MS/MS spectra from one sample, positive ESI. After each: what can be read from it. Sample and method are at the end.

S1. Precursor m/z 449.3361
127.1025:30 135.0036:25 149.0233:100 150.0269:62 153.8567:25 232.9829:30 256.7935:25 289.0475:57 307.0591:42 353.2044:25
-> Tentative composition C26H45N2O4+. Retention 1920 s.

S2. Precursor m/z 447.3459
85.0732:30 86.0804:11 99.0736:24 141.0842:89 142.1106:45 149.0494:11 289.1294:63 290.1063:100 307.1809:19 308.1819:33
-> Tentative composition C28H47O4+. A better scan would help confirm this. Much of the strong signal is not assigned to this ion. Retention 1912 s.

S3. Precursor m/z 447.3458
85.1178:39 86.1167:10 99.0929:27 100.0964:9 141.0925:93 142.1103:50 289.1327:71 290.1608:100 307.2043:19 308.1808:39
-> Tentative composition C28H47O4+. A better scan would help confirm this. Much of the strong signal is not assigned to this ion. Retention 1845 s.

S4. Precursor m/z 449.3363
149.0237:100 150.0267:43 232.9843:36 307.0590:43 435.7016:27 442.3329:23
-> Tentative composition C26H45N2O4+. A better scan would help confirm this. Retention 1969 s.

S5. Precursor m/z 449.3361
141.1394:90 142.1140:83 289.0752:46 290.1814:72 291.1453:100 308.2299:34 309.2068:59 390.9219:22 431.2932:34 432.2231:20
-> Tentative composition C26H45N2O4+. A better scan would help confirm this. Retention 1872 s.

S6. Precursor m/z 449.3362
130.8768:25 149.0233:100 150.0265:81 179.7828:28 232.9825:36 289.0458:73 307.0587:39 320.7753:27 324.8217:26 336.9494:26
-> Tentative composition C26H45N2O4+. A better scan would help confirm this. Retention 1932 s.

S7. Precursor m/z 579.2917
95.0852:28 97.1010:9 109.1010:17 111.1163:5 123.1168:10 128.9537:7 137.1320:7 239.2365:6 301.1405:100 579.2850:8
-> Tentative composition C32H44NaO8+. Confidence 0.59. Retention 1898 s.
Assigned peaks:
- 301.1405 C16H22NaO4+
- 239.2365 C16H31O+
- 137.1320 C10H17+
- 123.1168 C9H15+
- 111.1163 C8H15+
- 109.1010 C8H13+
- 97.1010 C7H13+
- 95.0852 C7H11+

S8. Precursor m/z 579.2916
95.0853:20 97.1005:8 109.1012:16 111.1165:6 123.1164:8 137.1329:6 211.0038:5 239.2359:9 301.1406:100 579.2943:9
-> Tentative composition C32H44NaO8+. Confidence 0.59. Retention 1947 s.
Assigned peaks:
- 579.2943 C32H44NaO8+ precursor
- 301.1406 C16H22NaO4+
- 239.2359 C16H31O+
- 137.1329 C10H17+
- 123.1164 C9H15+
- 111.1165 C8H15+
- 109.1012 C8H13+
- 97.1005 C7H13+
- 95.0853 C7H11+

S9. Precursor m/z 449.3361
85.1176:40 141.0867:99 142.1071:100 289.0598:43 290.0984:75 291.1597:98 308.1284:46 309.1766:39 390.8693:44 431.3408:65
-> Tentative composition C26H45N2O4+. A better scan would help confirm this. Much of the strong signal is not assigned to this ion. Retention 1908 s.

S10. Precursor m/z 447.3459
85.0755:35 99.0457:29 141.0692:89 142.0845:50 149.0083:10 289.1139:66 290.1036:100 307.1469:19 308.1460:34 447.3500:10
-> Tentative composition C28H47O4+. A better scan would help confirm this. Much of the strong signal is not assigned to this ion. Retention 1875 s.

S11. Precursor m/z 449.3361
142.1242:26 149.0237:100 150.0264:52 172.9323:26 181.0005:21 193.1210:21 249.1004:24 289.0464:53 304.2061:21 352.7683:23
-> Tentative composition C26H45N2O4+. Retention 1945 s.

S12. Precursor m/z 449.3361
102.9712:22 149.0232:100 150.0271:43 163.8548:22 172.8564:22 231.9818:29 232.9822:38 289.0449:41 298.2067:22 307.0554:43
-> Tentative composition C26H45N2O4+. A better scan would help confirm this. Retention 1871 s.

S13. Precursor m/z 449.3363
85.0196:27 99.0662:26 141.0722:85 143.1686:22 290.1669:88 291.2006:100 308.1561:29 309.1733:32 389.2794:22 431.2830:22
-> Tentative composition C26H45N2O4+. A better scan would help confirm this. Much of the strong signal is not assigned to this ion. Retention 1970 s.

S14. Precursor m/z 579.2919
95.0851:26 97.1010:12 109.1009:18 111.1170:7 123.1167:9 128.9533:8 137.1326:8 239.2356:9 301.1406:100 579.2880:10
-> Tentative composition C32H44NaO8+. Confidence 0.59. Retention 1910 s.
Assigned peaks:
- 579.2880 C32H44NaO8+ precursor
- 301.1406 C16H22NaO4+
- 137.1326 C10H17+
- 123.1167 C9H15+
- 111.1170 C8H15+
- 109.1009 C8H13+
- 97.1010 C7H13+
- 95.0851 C7H11+

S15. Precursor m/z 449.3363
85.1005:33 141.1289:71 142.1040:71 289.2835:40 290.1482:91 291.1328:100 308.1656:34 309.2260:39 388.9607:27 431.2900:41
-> Tentative composition C26H45N2O4+. A better scan would help confirm this. Much of the strong signal is not assigned to this ion. Retention 1884 s.

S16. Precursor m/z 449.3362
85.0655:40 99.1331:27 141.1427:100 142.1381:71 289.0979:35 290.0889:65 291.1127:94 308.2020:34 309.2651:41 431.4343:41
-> Tentative composition C26H45N2O4+. A better scan would help confirm this. Much of the strong signal is not assigned to this ion. Retention 1933 s.

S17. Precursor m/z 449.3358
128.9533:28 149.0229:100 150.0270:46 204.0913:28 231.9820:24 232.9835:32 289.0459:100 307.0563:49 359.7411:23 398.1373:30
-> Tentative composition C26H45N2O4+. A better scan would help confirm this. Retention 1858 s.

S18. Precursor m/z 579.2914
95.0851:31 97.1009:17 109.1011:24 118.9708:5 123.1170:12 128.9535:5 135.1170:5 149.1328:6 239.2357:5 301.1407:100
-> Tentative composition C32H44NaO8+. Confidence 0.59. Retention 1860 s.
Assigned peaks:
- 301.1407 C16H22NaO4+
- 149.1328 C11H17+
- 135.1170 C10H15+
- 123.1170 C9H15+
- 109.1011 C8H13+
- 97.1009 C7H13+
- 95.0851 C7H11+

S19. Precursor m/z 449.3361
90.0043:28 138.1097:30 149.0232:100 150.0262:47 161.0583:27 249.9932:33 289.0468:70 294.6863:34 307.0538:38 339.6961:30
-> Tentative composition C26H45N2O4+. Retention 1907 s.

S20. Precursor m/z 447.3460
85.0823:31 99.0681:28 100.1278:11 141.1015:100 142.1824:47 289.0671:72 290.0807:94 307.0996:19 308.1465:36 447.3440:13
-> Tentative composition C28H47O4+. A better scan would help confirm this. Much of the strong signal is not assigned to this ion. Retention 1887 s.

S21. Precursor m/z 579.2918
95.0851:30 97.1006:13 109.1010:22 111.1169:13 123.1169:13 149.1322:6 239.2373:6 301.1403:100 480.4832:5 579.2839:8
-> Tentative composition C32H44NaO8+. Confidence 0.59. Retention 1885 s.
Assigned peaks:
- 301.1403 C16H22NaO4+
- 239.2373 C16H31O+
- 149.1322 C11H17+
- 123.1169 C9H15+
- 111.1169 C8H15+
- 109.1010 C8H13+
- 97.1006 C7H13+
- 95.0851 C7H11+

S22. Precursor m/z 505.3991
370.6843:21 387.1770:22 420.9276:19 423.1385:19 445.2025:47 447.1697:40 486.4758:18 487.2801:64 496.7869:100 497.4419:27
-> Tentative composition C30H53N2O4+. A better scan would help confirm this. Much of the strong signal is not assigned to this ion. Retention 1910 s.

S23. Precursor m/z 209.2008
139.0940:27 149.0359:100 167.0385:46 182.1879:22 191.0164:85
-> Reads as siloxane background ion. A better scan would help confirm this. Confidence 0.92. Retention 1865 s.

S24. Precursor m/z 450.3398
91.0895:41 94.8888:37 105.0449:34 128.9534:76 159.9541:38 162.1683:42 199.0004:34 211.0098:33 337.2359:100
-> Tentative composition C26H45N2O4+. What was isolated is the M+1 isotope of that ion. Retention 1853 s.

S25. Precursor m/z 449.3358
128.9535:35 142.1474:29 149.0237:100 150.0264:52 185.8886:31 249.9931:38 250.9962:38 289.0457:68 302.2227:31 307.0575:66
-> Tentative composition C26H45N2O4+. Retention 1957 s.

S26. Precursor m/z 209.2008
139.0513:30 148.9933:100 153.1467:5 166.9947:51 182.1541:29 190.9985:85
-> Reads as siloxane background ion. A better scan would help confirm this. Confidence 0.93. Retention 1967 s.

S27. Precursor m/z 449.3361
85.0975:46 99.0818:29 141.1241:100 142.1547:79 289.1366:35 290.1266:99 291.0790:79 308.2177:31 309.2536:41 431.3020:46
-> Tentative composition C26H45N2O4+. A better scan would help confirm this. Much of the strong signal is not assigned to this ion. Retention 1946 s.

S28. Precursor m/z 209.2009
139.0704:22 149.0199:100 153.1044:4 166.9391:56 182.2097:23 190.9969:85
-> Reads as siloxane background ion. A better scan would help confirm this. Confidence 0.87. Retention 1979 s.

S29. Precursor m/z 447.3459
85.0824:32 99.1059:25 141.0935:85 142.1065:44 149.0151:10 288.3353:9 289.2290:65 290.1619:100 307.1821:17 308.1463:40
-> Tentative composition C28H47O4+. A better scan would help confirm this. Much of the strong signal is not assigned to this ion. Retention 1949 s.

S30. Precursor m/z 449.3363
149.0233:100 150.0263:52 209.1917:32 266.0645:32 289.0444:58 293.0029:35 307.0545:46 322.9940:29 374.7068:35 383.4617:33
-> Tentative composition C26H45N2O4+. A better scan would help confirm this. Retention 1883 s.

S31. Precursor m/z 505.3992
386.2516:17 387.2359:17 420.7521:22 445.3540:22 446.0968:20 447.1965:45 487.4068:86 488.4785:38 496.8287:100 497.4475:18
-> Tentative composition C30H53N2O4+. A better scan would help confirm this. Much of the strong signal is not assigned to this ion. Retention 1971 s.

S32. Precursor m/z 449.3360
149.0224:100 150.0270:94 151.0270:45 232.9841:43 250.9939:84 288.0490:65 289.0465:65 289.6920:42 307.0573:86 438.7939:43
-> Tentative composition C26H45N2O4+. Retention 1895 s.

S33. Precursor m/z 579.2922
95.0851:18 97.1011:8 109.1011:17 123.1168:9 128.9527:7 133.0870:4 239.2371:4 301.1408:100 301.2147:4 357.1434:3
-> Tentative composition C32H44NaO8+. Confidence 0.59. Retention 1972 s.
Assigned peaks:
- 301.1408 C16H22NaO4+
- 239.2371 C16H31O+
- 123.1168 C9H15+
- 109.1011 C8H13+
- 97.1011 C7H13+
- 95.0851 C7H11+

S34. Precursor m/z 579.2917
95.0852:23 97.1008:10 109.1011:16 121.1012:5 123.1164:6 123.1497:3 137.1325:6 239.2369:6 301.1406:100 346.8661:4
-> Tentative composition C32H44NaO8+. Confidence 0.59. Retention 1935 s.
Assigned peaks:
- 301.1406 C16H22NaO4+
- 239.2369 C16H31O+
- 137.1325 C10H17+
- 123.1164 C9H15+
- 121.1012 C9H13+
- 109.1011 C8H13+
- 97.1008 C7H13+
- 95.0852 C7H11+

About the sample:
Source: Homo sapiens
Preparation in this study: Modified Folch chloroform/methanol extraction of 25 µL plasma; reversed-phase CSH C18 LC with positive ESI on an LTQ Orbitrap Velos; Agilent 6560 IM-QTOF also used.
Extract: modified Folch chloroform/methanol
Material: plasma
Method: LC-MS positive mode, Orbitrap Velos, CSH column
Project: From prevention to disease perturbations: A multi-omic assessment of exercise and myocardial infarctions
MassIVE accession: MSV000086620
